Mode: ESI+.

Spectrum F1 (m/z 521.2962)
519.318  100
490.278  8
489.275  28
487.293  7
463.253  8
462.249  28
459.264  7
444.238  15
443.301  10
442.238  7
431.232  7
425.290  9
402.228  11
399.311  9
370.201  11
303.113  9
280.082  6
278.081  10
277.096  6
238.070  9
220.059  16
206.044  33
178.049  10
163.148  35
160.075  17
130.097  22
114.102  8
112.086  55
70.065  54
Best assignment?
By mass alone: 163.148 C12H19+, 114.102 C5H12N3+, 70.065 C4H8N+. No confident formula. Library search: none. Retention 7.0 min.

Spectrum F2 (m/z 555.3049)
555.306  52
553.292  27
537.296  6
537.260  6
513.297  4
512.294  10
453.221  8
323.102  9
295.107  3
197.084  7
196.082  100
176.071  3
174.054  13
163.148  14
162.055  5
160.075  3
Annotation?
By mass alone: 163.148 C12H19+. Tentative formulas, best first: C29H44N2NaO7+ (95% of fragment height). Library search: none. Retention 7.1 min.

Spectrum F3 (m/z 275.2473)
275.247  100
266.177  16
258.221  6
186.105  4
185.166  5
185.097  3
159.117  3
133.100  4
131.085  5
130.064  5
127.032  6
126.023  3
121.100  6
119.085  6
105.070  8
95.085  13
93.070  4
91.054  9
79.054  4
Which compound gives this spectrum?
Likely formula C18H30N2 ([M+H]+, ion C18H31N2+). Retention 7.1 min.
Peak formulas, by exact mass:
  m/z 275.247 C18H31N2+ precursor
  m/z 258.221 C18H28N+ (loss of NH3)
  m/z 159.117 C12H15+
  m/z 133.100 C10H13+
  m/z 131.085 C10H11+
  m/z 130.064 C9H8N+
  m/z 121.100 C9H13+
  m/z 119.085 C9H11+
  m/z 105.070 C8H9+
  m/z 95.085 C7H11+
  m/z 93.070 C7H9+
  m/z 91.054 C7H7+
  m/z 79.054 C6H7+
Ranked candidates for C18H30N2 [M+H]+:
  4,13-diazapentacyclo[9.7.1.12,6.015,19.010,20]icosane, C1CC2CNCC3C4CCCC5CNCC(C(C1)C23)C54 (9%)
  CCC1(CN)C2CC(C3C4C=CC(C4)C32)C1(CC)CN (5%)
  something else (86%)

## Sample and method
Organism: Dendrilla (sponge)
Preparation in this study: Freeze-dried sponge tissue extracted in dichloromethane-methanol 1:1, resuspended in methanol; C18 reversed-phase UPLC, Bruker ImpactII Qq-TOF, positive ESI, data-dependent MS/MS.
This injection: extract: dichloromethane-methanol (1:1); method: C18 reversed phase, positive ESI, Bruker ImpactII Qq-TOF; material: frozen sponge tissue; setting: Solomon Islands
Study: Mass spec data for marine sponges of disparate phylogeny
Tags: Marine sponge, Natural products
Repository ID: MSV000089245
